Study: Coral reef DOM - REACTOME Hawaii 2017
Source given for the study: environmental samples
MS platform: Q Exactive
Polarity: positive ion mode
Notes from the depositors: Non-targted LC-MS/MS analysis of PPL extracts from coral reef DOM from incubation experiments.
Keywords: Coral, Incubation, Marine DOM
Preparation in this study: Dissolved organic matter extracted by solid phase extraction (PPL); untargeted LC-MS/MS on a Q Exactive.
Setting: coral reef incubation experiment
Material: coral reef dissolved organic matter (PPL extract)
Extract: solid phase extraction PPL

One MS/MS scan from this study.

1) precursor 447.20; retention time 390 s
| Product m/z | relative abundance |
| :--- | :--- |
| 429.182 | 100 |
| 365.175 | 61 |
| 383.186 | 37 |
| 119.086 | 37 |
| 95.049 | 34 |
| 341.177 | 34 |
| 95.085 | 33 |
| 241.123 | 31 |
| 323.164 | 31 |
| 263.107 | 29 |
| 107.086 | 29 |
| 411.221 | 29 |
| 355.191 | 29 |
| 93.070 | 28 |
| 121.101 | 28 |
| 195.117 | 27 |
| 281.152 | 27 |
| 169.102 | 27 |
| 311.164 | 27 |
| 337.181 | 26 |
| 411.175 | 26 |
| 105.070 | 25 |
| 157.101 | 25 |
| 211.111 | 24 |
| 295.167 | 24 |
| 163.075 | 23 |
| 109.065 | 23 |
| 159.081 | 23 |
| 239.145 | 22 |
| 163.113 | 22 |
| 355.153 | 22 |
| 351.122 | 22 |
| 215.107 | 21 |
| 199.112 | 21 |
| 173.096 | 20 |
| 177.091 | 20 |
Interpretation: Fragments with one fitting formula: 157.101 C12H13+, 121.101 C9H13+, 119.086 C9H11+, 109.065 C7H9O+, 107.086 C8H11+, 105.070 C8H9+, 95.085 C7H11+, 95.049 C6H7O+, 93.070 C7H9+.
